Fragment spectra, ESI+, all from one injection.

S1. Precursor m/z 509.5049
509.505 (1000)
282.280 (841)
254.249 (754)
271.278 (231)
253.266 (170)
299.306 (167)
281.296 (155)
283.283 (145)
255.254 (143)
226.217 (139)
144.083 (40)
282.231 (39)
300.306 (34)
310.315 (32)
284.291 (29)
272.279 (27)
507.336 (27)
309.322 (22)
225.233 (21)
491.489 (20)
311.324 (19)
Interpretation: [M+H]+ of C32H64N2O2; probably N-[2-(tetradecanoylamino)ethyl]hexadecanamide, CCCCCCCCCCCCCCCC(=O)NCCNC(=O)CCCCCCCCCCCCC or a near isomer. Class: Fatty Acyls. Eluted at 9.8 min.
Possible structures for C32H64N2O2 [M+H]+ (probability): N-[2-(tetradecanoylamino)ethyl]hexadecanamide, CCCCCCCCCCCCCCCC(=O)NCCNC(=O)CCCCCCCCCCCCC, p=76% | none of these, p=24%
Assigned peaks: 509.505: C32H65N2O2+ precursor | 299.306: C18H39N2O+ | 282.280: C18H36NO+ | 281.296: C18H37N2+ | 254.249: C16H32NO+ | 253.266: C16H33N2+ | 226.217: C14H28NO+

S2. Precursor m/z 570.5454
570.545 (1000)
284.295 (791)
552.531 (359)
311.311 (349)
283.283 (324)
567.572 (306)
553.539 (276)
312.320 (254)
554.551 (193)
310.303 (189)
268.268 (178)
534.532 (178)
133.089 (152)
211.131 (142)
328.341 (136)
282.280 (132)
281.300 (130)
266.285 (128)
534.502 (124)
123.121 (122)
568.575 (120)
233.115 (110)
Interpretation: Ion C35H72NO4+, likely [M+H]+ of C35H71NO4; structure open. Eluted at 9.8 min.

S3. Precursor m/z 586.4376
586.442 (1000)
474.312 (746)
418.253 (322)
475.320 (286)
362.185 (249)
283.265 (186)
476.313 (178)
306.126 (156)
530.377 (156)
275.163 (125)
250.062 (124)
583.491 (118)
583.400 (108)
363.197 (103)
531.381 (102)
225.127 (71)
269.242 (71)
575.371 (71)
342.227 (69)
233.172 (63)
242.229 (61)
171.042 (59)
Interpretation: Ion formula probably C38H56N3O2+. Eluted at 9.8 min.
Assigned peaks: 586.442: C38H56N3O2+ precursor | 531.381: C34H49N3O2+• | 530.377: C34H48N3O2+ | 475.320: C30H41N3O2+• | 474.312: C30H40N3O2+ | 418.253: C26H32N3O2+ | 363.197: C22H25N3O2+• | 306.126: C18H16N3O2+ | 283.265: C18H35O2+ | 275.163: C15H21N3O2+• | 250.062: C14H8N3O2+

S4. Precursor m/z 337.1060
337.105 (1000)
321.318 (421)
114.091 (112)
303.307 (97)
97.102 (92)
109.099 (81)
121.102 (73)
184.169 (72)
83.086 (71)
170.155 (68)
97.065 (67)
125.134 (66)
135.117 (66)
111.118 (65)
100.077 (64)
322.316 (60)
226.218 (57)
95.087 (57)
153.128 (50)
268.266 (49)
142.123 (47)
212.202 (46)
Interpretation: Small ions: 170.155 C10H20NO+, 135.117 C10H15+, 125.134 C9H17+, 121.102 C9H13+, 111.118 C8H15+, 100.077 C5H10NO+, 97.102 C7H13+, 97.065 C6H9O+, 95.087 C7H11+, 83.086 C6H11+. No confident formula. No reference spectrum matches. Eluted at 9.8 min.

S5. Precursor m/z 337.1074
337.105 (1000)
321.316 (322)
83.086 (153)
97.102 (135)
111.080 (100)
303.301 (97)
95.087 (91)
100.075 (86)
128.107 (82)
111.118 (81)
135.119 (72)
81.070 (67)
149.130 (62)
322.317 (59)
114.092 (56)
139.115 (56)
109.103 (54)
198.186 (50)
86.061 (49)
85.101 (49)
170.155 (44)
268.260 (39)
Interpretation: Small ions: 111.118 C8H15+, 97.102 C7H13+, 86.061 C4H8NO+, 85.101 C6H13+, 83.086 C6H11+, 81.070 C6H9+. No confident formula. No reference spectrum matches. Eluted at 9.8 min.

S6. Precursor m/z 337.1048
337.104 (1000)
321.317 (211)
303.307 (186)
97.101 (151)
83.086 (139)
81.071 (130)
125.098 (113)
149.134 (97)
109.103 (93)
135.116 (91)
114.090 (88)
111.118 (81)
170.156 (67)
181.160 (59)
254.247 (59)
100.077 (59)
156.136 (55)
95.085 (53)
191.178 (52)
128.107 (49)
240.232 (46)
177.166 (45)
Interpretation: Ion formula probably C18H18NaO5+. The call may need more than this one scan. Eluted at 9.8 min.

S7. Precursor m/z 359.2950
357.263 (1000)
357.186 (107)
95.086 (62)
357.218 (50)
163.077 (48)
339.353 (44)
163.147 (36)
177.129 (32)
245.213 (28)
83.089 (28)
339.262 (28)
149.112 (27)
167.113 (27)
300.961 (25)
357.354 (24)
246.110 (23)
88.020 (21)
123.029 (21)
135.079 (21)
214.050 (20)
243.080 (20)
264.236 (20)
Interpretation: Ion formula probably C24H39O2+. The call may need more than this one scan. Much of the strong signal is not assigned to this ion. Eluted at 9.8 min.

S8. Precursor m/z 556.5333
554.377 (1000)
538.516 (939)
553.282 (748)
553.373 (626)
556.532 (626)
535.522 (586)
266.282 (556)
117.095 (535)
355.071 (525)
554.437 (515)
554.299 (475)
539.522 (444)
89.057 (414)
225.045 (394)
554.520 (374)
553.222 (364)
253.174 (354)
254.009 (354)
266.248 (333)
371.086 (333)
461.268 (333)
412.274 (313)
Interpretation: Ion formula probably C34H70NO4+. A better scan would help confirm this. Much of the strong signal is not assigned to this ion. Eluted at 9.9 min.

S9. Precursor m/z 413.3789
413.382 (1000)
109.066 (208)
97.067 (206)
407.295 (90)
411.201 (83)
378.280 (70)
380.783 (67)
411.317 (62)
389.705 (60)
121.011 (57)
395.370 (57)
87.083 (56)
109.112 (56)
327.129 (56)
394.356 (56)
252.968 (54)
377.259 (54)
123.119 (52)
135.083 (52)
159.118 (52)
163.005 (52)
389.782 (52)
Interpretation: The ion is C29H49O+. Eluted at 9.9 min.

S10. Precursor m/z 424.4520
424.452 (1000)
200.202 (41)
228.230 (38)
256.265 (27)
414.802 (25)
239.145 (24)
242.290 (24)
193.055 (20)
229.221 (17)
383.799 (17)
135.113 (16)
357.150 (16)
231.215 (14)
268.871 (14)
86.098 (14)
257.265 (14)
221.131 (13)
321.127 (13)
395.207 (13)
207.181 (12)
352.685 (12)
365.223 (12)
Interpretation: Ion formula probably C28H58NO+. Eluted at 10.0 min.

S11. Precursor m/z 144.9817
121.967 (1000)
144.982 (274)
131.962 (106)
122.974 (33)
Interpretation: Likely inorganic or metal-containing ion. Eluted at 10.0 min.

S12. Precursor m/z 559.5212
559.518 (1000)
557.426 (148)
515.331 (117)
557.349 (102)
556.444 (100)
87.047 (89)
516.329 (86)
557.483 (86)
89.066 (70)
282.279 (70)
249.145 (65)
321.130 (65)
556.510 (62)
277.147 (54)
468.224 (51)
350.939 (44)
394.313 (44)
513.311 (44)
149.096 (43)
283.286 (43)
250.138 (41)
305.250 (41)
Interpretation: No confident formula. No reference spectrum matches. Eluted at 10.1 min.

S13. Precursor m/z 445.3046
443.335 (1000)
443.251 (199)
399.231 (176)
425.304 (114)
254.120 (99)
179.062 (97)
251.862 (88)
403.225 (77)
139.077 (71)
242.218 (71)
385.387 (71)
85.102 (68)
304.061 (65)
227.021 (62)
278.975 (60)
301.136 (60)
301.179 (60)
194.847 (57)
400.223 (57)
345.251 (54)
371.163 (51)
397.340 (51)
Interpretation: Small ions: 139.077 C8H11O2+, 85.102 C6H13+. No confident formula. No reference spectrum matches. Eluted at 10.2 min.

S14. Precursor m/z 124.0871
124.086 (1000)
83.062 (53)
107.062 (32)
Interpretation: The ion is C6H10N3+. A better scan would help confirm this. Eluted at 10.2 min.

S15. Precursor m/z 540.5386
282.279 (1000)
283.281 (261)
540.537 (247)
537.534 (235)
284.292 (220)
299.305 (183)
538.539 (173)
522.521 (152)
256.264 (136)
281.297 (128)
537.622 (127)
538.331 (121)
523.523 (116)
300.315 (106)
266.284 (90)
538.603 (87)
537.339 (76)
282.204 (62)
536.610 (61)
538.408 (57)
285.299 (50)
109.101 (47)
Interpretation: Ion formula probably C34H70NO3+. A better scan would help confirm this. Eluted at 10.3 min.

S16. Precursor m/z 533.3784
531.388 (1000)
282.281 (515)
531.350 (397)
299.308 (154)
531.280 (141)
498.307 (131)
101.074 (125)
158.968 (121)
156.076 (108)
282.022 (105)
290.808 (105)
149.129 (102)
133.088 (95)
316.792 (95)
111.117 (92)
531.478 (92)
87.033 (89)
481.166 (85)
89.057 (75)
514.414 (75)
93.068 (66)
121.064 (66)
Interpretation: Small ions: 149.129 C6H17N2O2+, 111.117 C8H15+. No confident formula. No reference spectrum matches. Eluted at 10.3 min.

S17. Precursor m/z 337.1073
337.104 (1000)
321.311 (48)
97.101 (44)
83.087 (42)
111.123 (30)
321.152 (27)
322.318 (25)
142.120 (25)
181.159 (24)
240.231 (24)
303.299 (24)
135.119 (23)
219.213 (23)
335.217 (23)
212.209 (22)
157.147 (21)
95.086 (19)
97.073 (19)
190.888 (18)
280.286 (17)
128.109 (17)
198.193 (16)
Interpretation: Small ions: 97.101 C7H13+, 95.086 C7H11+, 83.087 C6H11+. No confident formula. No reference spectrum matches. Eluted at 10.4 min.

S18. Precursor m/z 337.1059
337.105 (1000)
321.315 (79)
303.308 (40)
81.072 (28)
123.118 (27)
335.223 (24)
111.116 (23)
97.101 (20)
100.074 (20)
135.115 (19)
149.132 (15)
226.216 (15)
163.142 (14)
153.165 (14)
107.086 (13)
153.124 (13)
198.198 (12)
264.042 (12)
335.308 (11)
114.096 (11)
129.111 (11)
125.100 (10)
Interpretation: Small ions: 153.165 C11H21+, 123.118 C9H15+, 107.086 C8H11+, 97.101 C7H13+. No confident formula. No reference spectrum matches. Eluted at 10.4 min.

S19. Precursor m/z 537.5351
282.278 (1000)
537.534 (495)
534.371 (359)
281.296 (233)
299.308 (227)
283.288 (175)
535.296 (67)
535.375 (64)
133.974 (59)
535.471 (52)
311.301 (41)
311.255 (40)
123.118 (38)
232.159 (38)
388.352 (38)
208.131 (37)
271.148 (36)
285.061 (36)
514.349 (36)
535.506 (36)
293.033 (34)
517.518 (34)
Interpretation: Ion formula probably C34H69N2O2+. Eluted at 10.4 min.

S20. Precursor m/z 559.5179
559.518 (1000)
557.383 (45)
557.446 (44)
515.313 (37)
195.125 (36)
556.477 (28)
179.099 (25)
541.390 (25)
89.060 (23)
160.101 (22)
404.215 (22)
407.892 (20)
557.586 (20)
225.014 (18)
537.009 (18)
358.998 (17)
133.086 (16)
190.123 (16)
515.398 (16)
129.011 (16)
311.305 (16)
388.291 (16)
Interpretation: The ion is C34H68N2NaO2+. Another ion of the same compound would help confirm this. Eluted at 10.5 min.

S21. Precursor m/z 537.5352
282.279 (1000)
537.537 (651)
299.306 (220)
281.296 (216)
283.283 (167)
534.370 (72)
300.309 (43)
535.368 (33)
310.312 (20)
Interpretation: [M+H]+ of C34H68N2O2; a weak lead is N-[2-(hexadecanoylamino)ethyl]hexadecanamide, CCCCCCCCCCCCCCCC(=O)NCCNC(=O)CCCCCCCCCCCCCCC or something close to it. Class: Fatty Acyls. Eluted at 10.5 min.
Possible structures for C34H68N2O2 [M+H]+ (probability): N-[2-(hexadecanoylamino)ethyl]hexadecanamide, CCCCCCCCCCCCCCCC(=O)NCCNC(=O)CCCCCCCCCCCCCCC, p=40% | none of these, p=60%
Assigned peaks: 537.537: C34H69N2O2+ precursor | 299.306: C18H39N2O+ | 282.279: C18H36NO+ | 281.296: C18H37N2+

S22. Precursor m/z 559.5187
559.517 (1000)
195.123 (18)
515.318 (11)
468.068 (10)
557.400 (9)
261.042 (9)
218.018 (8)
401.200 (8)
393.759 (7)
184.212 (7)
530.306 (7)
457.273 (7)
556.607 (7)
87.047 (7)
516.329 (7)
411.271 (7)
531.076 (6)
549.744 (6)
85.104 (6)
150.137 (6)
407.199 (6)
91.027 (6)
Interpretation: The ion is C34H68N2NaO2+. Another ion of the same compound would help confirm this. Eluted at 10.5 min.

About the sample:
Acquired on: maXis
Study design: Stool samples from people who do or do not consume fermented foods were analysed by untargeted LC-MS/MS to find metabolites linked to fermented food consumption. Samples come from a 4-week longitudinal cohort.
Sample: run type: blank
Dataset: Danone fermentation study
MassIVE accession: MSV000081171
